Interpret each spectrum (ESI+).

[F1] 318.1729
strong (>30%): 201.0544
medium (5-30%): 95.0855 [C7H11+] 81.0700 [C6H9+] 169.1043 [C10H17S+ (C5H11NO4 lost)] 161.1326 [C12H17+ (C3H11NO4S lost)] 137.1324 [C10H17+ (C5H11NO4S lost)] 165.0911 [C10H13O2+ (C5H15NO2S lost)] 77.0057 [C2H5OS+] 88.0394 [C3H6NO2+] 69.0702 [C5H9+] 202.0578 229.1255 [C12H21O2S+ (C3H7NO2 lost)] 179.1428 [C12H19O+ (C3H9NO3S lost)] 94.0320 [C2H8NOS+] 119.0855 [C9H11+ (C6H17NO4S lost)] 143.0492 [C10H7O+ (C5H21NO3S lost)] 171.0443 67.0545 [C5H7+] 145.0317 [C6H9O2S+ (C9H19NO2 lost)] 93.0697 [C7H9+] 133.1010 [C10H13+ (C5H15NO4S lost)] 105.0700 [C8H9+]
-> Tentative composition C15H28NO4S+. A better scan would help confirm this. (p = 0.79). RT = 258 s

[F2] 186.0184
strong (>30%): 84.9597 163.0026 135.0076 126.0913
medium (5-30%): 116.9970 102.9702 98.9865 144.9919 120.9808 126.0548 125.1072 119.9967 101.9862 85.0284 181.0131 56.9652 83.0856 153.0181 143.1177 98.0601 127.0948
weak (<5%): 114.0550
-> No annotation. RT = 259 s

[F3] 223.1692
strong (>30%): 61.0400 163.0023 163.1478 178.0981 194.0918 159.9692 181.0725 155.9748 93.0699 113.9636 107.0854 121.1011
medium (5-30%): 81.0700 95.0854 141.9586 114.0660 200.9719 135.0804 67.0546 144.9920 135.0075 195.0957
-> Composition C14H23O2+; not identified further. Some main peaks are unassigned, so the spectrum may be mixed. RT = 260 s

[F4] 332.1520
strong (>30%): 122.0270 [C3H8NO2S+] 164.0376 [C5H10NO3S+ (C10H16O2 lost)]
medium (5-30%): 109.1012 [C8H13+] 76.0218 [C2H6NS+] 146.0270 [C5H8NO2S+ (C10H18O3 lost)] 118.0321 [C4H8NOS+] 133.1013 [C10H13+ (C5H13NO5S lost)] 149.0598 [C9H9O2+ (C6H17NO3S lost)] 107.0855 [C8H11+]
weak (<5%): 81.0700 [C6H9+] 201.0544 105.0698 93.0698
-> C15H26NO5S+; most likely C15H25NO5S as [M+H]+. No structure assigned. Likely class: Carboxylic acids and derivatives. (p = 0.90). RT = 260 s

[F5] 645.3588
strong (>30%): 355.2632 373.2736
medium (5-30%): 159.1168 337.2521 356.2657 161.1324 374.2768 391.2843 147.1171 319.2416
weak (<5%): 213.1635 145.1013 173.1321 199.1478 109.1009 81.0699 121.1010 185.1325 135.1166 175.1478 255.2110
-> Small ions: 161.1324 C12H17+, 159.1168 C12H15+, 147.1171 C11H15+. Tentative formulas, best first: C31H53N2O12+, score 0.16. RT = 262 s

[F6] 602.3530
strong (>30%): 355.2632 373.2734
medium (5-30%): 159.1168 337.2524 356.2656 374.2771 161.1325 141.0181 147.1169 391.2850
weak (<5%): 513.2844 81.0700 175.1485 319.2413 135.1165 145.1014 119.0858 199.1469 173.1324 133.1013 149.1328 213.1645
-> Composition C30H52NO11+; not identified further. RT = 262 s

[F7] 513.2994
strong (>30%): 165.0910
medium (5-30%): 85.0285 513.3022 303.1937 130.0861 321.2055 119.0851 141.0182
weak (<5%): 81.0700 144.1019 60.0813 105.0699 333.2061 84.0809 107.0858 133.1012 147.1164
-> Small ions: 130.0861 C6H12NO2+, 119.0851 C9H11+, 85.0285 C4H5O2+. Often a marker: 85.0285 (the acylcarnitine marker); isomers are possible. RT = 263 s

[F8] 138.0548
strong (>30%): 56.9652 138.0550 [C7H8NO2+ precursor] 96.0444 [C5H6NO+ (C2H2O lost)]
medium (5-30%): 110.0600 [C6H8NO+ (CO lost)] 69.0338 [C4H5O+ (C3H3NO lost)] 121.0395 82.0653 [C5H8N+ (C2O2 lost)] 95.0492 [C6H7O+ (HNCO lost)] 83.0493 [C5H7O+ (C2HNO lost)] 97.0283 [C5H5O2+ (C2H3N lost)] 67.0545 [C5H7+ (C2HNO2 lost)] 93.0701 120.0444 [C7H6NO+ (H2O lost)] 81.0700
weak (<5%): 128.9508 61.0400 97.9912 116.0017 79.0544 [C6H7+ (CHNO2 lost)] 68.0498 55.9349 109.0646
-> Composition C7H8NO2+; not identified further. (p = 0.98). RT = 263 s

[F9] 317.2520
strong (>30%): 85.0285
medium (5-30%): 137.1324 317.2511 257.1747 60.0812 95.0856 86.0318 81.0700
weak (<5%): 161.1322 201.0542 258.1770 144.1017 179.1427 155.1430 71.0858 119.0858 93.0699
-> Tentative composition C17H34NO4+. What was isolated is the M+1 isotope of that ion. (p = 0.83). RT = 263 s

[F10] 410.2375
strong (>30%): 129.1273 [C8H17O+] 111.1167 [C8H15+] 199.1690 [C12H23O2+] 181.1587 [C12H21O+] 163.1480 [C12H19+] 141.0185 [C6H5O4+]
medium (5-30%): 69.0703 [C5H9+] 89.0597 [C4H9O2+] 81.0700 [C6H9+] 83.0855 [C6H11+] 217.1792 [C12H25O3+ (C6H11NO6 lost)] 97.1012 [C7H13+] 71.0858 [C5H11+] 95.0856 [C7H11+] 107.0856 [C8H11+] 97.0647 [C6H9O+]
weak (<5%): 85.0291 [C4H5O2+] 157.8739 127.0292 200.1733 93.0699 258.1231
-> C18H36NO9+; most likely C18H32O9 as [M+NH4]+. No structure assigned. (p = 0.80). RT = 263 s

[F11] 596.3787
strong (>30%): 138.0549 [C7H8NO2+] 204.0866 [C8H14NO5+] 126.0549 [C6H8NO2+] 168.0654 [C8H10NO3+] 186.0759 [C8H12NO4+]
medium (5-30%): 144.0654 [C6H10NO3+] 84.0444 [C4H6NO+] 357.2782 [C24H37O2+]
weak (<5%): 98.0600 [C5H8NO+] 222.0971 [C8H16NO6+] 96.0442 135.1169 139.0582 161.1323 205.0900 147.1167 149.1324
-> [M+H]+ of C32H53NO9; a weak lead is CC(=O)NC1C(OC2CC3C4CCC(C(C)CCC(=O)O)C4(C)CCC3C3(C)CCC(O)CC23)OC(CO)C(O)C1O or something close to it. Likely class: Steroids and steroid derivatives. (p = 0.52). RT = 264 s.
Possible structures for C32H53NO9 [M+H]+ (probability): CC(=O)NC1C(OC2CC3C4CCC(C(C)CCC(=O)O)C4(C)CCC3C3(C)CCC(O)CC23)OC(CO)C(O)C1O 0.11; CC(=O)NC1C(OC2CCC3(C)C(C2)CC(O)C2C3CCC3(C)C(C(C)CCC(=O)O)CCC23)OC(CO)C(O)C1O 0.08; CC(=O)NC1C(OC2CC3CC(O)CCC3(C)C3CCC4(C)C(C(C)CCC(=O)O)CCC4C23)OC(CO)C(O)C1O 0.05; CC(=O)NC1C(OC2CCC3(C)C(CCC4C3CC(O)C3(C)C(C(C)CCC(=O)O)CCC43)C2)OC(CO)C(O)C1O 0.05; CC(=O)NC1C(OC2CCC3(C)C(C2)C(O)CC2C4CCC(C(C)CCC(=O)O)C4(C)CCC23)OC(CO)C(O)C1O 0.04; something else 0.67

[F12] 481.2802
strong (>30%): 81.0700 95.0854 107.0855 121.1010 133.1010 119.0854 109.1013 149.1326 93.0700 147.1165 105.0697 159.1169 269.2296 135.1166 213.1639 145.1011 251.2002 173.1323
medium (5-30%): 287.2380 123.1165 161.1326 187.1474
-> Tentative formulas, best first: C26H41O8+, score 0.58. If C26H41O8+: peaks explained: 287.2380 C20H31O+, 251.2002 C16H27O2+, 213.1639 C16H21+, 187.1474 C14H19+, 173.1323 C13H17+, 161.1326 C12H17+, 159.1169 C12H15+, 149.1326 C11H17+, 147.1165 C11H15+, 145.1011 C11H13+, 135.1166 C10H15+, 133.1010 C10H13+, 123.1165 C9H15+, 121.1010 C9H13+, 119.0854 C9H11+, 109.1013 C8H13+, 107.0855 C8H11+, 105.0697 C8H9+, 95.0854 C7H11+, 93.0700 C7H9+, 81.0700 C6H9+. RT = 264 s

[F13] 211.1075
strong (>30%): 211.1077 [C10H15N2O3+ precursor]
medium (5-30%): 70.0654 [C4H8N+ (C6H7NO3 lost)] 86.0601 [C4H8NO+ (C6H7NO2 lost)] 114.0548 [C5H8NO2+ (C5H7NO lost)] 98.0600 [C5H8NO+ (C5H7NO2 lost)]
weak (<5%): 164.0822 194.0932 168.9460 165.0914 111.0442 [C6H7O2+ (C4H8N2O lost)] 68.0498 [C4H6N+ (C6H9NO3 lost)] 150.9355 147.1165 151.1117 147.0247
-> [M+H]+ of C10H14N2O3; a weak lead is Cyclic-Pro-hyp, O=C1C2CC(O)CN2C(=O)C2CCCN12 or something close to it. (p = 0.61). RT = 265 s.
Possible structures for C10H14N2O3 [M+H]+ (probability): Cyclic-Pro-hyp, O=C1C2CC(O)CN2C(=O)C2CCCN12 0.61; something else 0.39

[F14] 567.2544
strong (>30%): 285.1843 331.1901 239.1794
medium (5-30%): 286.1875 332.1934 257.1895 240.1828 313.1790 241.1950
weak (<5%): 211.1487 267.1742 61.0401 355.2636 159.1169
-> Tentative formulas, best first: C27H39N2O11+, score 0.26. RT = 265 s

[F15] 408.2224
strong (>30%): 155.1430 [C10H19O+] 137.1324 [C10H17+]
medium (5-30%): 81.0700 [C6H9+] 95.0855 [C7H11+] 215.1645 [C12H23O3+ (C6H11NO6 lost)] 156.1467
weak (<5%): 197.1536 161.1320 85.0285 67.0546 138.1362
-> C18H34NO9+; most likely C18H30O9 as [M+NH4]+. No structure assigned. (p = 0.82). RT = 266 s

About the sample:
Species: Homo sapiens
Instrument: Q Exactive
Method: C18 RP-UHPLC, positive mode, Q Exactive
Material: urine
Project: IIN - Seed Urine Data
